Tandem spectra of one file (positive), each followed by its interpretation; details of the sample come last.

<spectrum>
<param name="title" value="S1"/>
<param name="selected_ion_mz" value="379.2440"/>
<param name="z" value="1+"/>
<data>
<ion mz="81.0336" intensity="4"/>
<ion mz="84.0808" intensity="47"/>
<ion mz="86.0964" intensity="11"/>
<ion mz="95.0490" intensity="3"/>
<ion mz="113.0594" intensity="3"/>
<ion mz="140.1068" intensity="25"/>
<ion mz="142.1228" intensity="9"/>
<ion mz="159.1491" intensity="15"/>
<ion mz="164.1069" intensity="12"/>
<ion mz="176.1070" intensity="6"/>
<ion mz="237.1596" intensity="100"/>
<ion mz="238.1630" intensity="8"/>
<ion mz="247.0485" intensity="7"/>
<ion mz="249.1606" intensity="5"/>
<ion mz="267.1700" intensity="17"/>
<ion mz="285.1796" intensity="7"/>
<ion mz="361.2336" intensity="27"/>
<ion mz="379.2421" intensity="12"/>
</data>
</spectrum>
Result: Precursor loses H2O to 361.2336. Candidate ion formulas, none certain: C17H35N2O7+ (score 0.51, explains 72%); C18H31N6O3+ (score 0.40, explains 87%). Top candidate: [M+H]+ of C17H34N2O7. Under C17H35N2O7+: main product ions: 361.2336 C17H33N2O6+, 285.1796 C14H25N2O4+, 267.1700 C14H23N2O3+, 249.1606 C14H21N2O2+, 176.1070 C11H14NO+, 164.1069 C10H14NO+, 159.1491 C8H19N2O+, 142.1228 C8H16NO+, 140.1068 C8H14NO+, 86.0964 C5H12N+, 84.0808 C5H10N+. RT 34 s.

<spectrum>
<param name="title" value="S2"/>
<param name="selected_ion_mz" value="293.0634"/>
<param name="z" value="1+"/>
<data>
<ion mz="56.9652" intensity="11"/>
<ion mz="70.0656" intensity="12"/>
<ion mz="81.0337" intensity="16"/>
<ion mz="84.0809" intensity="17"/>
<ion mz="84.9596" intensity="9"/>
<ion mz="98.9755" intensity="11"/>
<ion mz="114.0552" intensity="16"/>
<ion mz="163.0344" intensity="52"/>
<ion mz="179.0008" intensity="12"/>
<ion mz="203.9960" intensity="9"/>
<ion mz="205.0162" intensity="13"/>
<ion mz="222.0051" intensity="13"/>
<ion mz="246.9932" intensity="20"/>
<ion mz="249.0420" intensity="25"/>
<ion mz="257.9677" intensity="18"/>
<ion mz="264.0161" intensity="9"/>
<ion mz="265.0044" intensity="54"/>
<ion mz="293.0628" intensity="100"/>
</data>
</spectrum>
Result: Low-mass fragments fit 114.0552 C5H8NO2+, 84.0809 C5H10N+, 81.0337 C5H5O+, 70.0656 C4H8N+. Commonly read as 84.0809 (lysine or pipecolate immonium), 70.0656 (proline immonium), though other structures fit. RT 40 s.

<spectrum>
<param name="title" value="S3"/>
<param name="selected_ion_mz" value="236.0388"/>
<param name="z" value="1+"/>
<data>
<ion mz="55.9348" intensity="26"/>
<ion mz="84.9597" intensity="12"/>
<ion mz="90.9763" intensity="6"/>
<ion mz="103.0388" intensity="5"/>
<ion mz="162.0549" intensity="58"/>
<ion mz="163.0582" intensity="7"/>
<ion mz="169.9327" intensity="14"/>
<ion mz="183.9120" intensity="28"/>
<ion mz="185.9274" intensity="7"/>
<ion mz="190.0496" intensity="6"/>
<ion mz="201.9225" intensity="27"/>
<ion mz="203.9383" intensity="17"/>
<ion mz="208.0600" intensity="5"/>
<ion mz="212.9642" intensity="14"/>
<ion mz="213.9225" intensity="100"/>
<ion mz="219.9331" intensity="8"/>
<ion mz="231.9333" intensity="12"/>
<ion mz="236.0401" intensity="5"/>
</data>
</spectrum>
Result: Reads as inorganic or metal-containing ion. RT 88 s.

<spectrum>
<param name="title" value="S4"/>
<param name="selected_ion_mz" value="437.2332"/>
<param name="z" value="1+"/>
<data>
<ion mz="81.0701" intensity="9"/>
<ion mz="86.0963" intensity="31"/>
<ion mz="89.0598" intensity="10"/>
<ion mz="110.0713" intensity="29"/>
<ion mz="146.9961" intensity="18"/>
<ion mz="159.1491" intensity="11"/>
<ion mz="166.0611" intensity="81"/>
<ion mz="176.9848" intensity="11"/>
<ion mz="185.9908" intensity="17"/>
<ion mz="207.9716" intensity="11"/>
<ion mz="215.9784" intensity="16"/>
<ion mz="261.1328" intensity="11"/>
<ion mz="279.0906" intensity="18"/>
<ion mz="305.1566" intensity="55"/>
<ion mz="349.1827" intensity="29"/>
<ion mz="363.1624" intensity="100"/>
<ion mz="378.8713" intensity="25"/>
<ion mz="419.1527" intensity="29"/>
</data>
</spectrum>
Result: Low-mass fragments fit 159.1491 C8H19N2O+, 110.0713 C5H8N3+, 89.0598 C4H9O2+, 86.0963 C5H12N+, 81.0701 C6H9+. Commonly read as 110.0713 (histidine immonium), 86.0963 (leucine or isoleucine immonium), though other structures fit. RT 134 s.

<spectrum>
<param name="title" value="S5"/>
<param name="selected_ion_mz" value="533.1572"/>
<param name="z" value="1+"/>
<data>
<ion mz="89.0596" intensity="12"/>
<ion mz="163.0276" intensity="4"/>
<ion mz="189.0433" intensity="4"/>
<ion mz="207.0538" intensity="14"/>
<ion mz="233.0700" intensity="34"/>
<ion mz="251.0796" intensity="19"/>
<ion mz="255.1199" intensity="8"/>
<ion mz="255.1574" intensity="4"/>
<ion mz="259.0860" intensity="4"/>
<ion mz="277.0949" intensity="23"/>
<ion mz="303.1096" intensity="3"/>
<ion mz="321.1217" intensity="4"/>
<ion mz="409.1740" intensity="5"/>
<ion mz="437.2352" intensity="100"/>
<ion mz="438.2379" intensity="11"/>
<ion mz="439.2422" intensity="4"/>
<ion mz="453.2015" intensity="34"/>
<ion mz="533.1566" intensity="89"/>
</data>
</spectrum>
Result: Precursor loses SO3 to 453.2015. Low-mass fragments fit 89.0596 C4H9O2+. RT 135 s.

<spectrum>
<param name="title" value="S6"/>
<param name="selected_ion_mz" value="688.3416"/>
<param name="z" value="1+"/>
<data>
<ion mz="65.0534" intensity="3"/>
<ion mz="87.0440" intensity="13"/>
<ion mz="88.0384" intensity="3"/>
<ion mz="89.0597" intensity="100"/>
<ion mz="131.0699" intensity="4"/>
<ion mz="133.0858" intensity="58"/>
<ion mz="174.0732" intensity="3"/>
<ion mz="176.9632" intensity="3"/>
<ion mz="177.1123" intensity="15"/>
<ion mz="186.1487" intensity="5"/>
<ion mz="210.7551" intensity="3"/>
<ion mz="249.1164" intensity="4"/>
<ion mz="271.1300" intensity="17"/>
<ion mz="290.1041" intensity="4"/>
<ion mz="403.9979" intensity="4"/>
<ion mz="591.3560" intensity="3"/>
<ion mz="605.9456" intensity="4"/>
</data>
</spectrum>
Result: Tentative composition C26H58NO17S+. RT 170 s.
Peak formulas, by exact mass: 186.1487 = C10H20NO2+; 177.1123 = C8H17O4+; 131.0699 = C6H11O3+; 89.0597 = C4H9O2+; 87.0440 = C4H7O2+
Candidates for C26H54O17S [M+NH4]+, with the chance of each: O=S(=O)(O)OCCOCCOCCOCCOCCOCCOCCOCCOCCOCCOCCOCCOCCO: 0.49; something else: 0.51

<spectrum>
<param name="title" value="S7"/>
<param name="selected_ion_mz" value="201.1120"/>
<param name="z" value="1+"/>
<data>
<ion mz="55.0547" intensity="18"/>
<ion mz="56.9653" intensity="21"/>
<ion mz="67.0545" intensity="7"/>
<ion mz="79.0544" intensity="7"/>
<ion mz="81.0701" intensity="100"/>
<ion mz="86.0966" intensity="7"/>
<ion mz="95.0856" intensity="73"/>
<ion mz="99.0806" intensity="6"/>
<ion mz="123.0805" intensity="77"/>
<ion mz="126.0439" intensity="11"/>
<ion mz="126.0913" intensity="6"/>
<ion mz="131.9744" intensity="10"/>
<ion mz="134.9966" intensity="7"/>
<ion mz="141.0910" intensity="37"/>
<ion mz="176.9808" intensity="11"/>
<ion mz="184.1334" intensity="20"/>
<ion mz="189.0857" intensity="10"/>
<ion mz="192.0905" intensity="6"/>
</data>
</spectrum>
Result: Ion C10H17O4+, likely [M+H]+ of C10H16O4; structure open. RT 223 s.
Peak formulas, by exact mass: 141.0910 = C8H13O2+ loss of C2H4O2; 123.0805 = C8H11O+ loss of C2H6O3; 99.0806 = C6H11O+; 95.0856 = C7H11+; 81.0701 = C6H9+; 79.0544 = C6H7+; 67.0545 = C5H7+; 55.0547 = C4H7+

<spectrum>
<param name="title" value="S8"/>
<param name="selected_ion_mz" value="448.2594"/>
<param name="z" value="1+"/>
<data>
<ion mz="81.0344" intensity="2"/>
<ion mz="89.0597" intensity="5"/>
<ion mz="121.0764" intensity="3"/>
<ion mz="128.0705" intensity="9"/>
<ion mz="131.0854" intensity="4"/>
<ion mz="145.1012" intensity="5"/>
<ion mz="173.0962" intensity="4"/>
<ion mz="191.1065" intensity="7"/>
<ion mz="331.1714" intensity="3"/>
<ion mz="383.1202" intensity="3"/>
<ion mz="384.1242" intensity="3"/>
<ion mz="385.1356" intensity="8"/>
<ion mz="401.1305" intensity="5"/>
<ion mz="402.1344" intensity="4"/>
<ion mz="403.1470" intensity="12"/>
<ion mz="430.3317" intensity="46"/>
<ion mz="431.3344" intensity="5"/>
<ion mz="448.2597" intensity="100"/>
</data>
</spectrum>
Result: Low-mass fragments fit 145.1012 C11H13+, 131.0854 C10H11+, 128.0705 C6H10NO2+, 121.0764 C7H9N2+, 89.0597 C4H9O2+. RT 264 s.

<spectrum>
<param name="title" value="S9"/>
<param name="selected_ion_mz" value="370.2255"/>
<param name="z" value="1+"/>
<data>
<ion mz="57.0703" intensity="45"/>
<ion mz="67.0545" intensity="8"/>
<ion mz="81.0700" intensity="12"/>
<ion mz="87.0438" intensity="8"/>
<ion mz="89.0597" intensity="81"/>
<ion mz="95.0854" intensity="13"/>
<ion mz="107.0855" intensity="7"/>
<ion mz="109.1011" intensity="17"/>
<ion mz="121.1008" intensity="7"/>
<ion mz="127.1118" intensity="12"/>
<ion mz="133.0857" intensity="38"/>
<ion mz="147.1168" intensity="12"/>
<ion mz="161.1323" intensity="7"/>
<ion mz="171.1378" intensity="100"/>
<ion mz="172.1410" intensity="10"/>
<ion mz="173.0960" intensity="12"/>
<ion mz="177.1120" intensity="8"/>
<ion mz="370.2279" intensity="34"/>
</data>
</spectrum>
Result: Low-mass fragments fit 171.1378 C10H19O2+, 161.1323 C12H17+, 147.1168 C11H15+, 127.1118 C8H15O+, 121.1008 C9H13+, 109.1011 C8H13+, 107.0855 C8H11+, 95.0854 C7H11+, 89.0597 C4H9O2+, 87.0438 C4H7O2+, 81.0700 C6H9+, 67.0545 C5H7+, 57.0703 C4H9+. Commonly read as 89.0597 (polyethylene glycol unit), though other structures fit. Candidate ion formulas, none certain: C16H36NO6S+ (score 0.12, explains 96%). RT 318 s.

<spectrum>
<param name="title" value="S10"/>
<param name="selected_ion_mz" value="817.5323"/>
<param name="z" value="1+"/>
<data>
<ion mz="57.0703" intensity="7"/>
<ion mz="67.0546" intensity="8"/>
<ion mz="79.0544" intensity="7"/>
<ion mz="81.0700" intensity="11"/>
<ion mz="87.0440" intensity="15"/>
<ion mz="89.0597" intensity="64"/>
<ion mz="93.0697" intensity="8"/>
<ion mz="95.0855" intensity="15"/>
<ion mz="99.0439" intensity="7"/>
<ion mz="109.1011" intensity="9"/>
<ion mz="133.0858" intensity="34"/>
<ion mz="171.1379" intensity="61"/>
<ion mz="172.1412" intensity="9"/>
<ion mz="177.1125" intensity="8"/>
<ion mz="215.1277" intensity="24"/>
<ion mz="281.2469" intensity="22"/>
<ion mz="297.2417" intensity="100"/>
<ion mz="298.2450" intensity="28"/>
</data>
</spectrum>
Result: Tentative composition C39H78NO16+. What was isolated is the M+1 isotope of that ion. RT 372 s.

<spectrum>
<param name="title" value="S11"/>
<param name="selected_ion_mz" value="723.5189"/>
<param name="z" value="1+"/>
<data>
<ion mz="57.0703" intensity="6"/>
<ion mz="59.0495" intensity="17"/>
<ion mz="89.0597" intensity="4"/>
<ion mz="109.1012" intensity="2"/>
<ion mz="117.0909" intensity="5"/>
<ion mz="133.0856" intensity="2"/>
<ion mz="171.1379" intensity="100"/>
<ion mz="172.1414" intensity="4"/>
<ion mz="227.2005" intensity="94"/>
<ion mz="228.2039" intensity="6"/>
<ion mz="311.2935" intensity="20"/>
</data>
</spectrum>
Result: Low-mass fragments fit 171.1379 C10H19O2+, 117.0909 C6H13O2+, 59.0495 C3H7O+, 57.0703 C4H9+. Candidate ion formulas, none certain: C45H71O7+ (score 0.44, explains 92%); C38H76O10P+ (score 0.15, explains 90%). RT 513 s.

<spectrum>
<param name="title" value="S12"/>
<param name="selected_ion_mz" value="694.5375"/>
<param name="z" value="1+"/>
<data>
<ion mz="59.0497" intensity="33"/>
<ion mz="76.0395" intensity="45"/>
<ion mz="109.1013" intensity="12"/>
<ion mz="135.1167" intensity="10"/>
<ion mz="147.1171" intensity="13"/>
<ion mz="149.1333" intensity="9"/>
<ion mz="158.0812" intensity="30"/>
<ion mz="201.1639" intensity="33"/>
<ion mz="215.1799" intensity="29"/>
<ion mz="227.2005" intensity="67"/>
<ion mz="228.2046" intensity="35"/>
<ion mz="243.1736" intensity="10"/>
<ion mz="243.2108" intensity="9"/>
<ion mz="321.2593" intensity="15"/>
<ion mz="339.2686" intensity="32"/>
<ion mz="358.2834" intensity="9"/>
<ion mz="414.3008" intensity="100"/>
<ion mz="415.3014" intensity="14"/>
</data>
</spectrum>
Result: [M+H-H2O]+ of C44H73NO6; a weak lead is CCCCCC=CCC=CCCCCCCCC(=O)OC1CCC2(C)C(CCC3C2CC(O)C2(C)C(C(C)CCC(=O)NCC(=O)O)CCC32)C1 or something close to it. This scan alone may not settle the call. RT 561 s.
Peak formulas, by exact mass: 414.3008 = C26H40NO3+; 339.2686 = C24H35O+; 243.2108 = C18H27+; 243.1736 = C17H23O+; 227.2005 = C14H27O2+; 215.1799 = C16H23+; 201.1639 = C15H21+; 158.0812 = C7H12NO3+; 149.1333 = C11H17+; 147.1171 = C11H15+; 135.1167 = C10H15+; 109.1013 = C8H13+; 76.0395 = C2H6NO2+; 59.0497 = C3H7O+
Candidates for C44H73NO6 [M+H-H2O]+, with the chance of each: CCCCCC=CCC=CCCCCCCCC(=O)OC1CCC2(C)C(CCC3C2CC(O)C2(C)C(C(C)CCC(=O)NCC(=O)O)CCC32)C1: 0.52; something else: 0.48

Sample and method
Organism: Homo sapiens
Mass spectrometer: Q Exactive
Study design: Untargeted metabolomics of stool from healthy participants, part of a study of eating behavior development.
Method: C18 RP-UHPLC, Q Exactive, positive mode
Clinical group: healthy
Extract: ethanol-water (9:1)
Material: stool
Title: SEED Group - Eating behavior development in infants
